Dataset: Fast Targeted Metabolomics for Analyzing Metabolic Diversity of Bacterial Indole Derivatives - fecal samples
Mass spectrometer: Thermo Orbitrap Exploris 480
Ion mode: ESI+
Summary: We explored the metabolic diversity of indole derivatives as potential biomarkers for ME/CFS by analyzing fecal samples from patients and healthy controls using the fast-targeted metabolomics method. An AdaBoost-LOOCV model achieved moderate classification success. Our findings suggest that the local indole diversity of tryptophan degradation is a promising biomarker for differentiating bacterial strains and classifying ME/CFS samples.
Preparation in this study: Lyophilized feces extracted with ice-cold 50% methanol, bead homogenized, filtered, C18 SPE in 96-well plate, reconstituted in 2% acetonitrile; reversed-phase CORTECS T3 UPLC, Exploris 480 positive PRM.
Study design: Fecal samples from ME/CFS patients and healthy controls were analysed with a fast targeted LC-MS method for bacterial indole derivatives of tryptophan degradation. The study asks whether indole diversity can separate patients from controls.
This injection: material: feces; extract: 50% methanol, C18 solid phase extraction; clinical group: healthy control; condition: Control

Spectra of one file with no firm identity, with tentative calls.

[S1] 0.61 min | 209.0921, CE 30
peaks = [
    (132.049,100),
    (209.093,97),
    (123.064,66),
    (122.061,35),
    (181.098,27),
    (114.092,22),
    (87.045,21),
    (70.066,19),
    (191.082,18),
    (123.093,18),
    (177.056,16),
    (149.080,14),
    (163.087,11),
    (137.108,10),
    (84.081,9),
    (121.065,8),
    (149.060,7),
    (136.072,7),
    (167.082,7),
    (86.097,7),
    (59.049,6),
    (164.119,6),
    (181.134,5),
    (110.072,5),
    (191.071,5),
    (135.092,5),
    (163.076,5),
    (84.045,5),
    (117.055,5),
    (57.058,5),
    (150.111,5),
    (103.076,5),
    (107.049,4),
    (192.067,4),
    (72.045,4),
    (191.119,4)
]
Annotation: Ion C10H13N2O3+, likely [M+H]+ of C10H12N2O3; structure open.

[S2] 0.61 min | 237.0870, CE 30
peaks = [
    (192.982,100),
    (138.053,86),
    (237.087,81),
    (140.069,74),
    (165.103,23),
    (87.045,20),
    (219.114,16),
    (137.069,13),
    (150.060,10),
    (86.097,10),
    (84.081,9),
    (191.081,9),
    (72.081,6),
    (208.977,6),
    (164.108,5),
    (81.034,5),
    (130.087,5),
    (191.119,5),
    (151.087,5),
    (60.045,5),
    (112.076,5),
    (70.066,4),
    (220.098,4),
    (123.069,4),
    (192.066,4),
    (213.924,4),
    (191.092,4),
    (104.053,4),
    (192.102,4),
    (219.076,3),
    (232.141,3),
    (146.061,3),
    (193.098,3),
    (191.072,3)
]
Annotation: Best ion formula, uncertain: C11H13N2O4+. A better scan would help confirm this.

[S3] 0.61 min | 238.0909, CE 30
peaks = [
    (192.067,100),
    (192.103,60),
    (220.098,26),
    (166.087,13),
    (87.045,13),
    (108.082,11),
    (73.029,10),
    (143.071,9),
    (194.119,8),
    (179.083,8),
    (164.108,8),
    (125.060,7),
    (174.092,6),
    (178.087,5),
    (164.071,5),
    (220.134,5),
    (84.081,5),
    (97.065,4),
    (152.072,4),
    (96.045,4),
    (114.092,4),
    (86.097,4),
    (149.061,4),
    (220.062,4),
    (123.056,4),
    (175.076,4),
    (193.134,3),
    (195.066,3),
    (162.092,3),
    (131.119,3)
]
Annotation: Small ions: 166.087 C9H12NO2+, 164.108 C10H14NO+, 125.060 C7H9O2+, 108.082 C7H10N+, 87.045 C4H7O2+, 73.029 C3H5O2+.
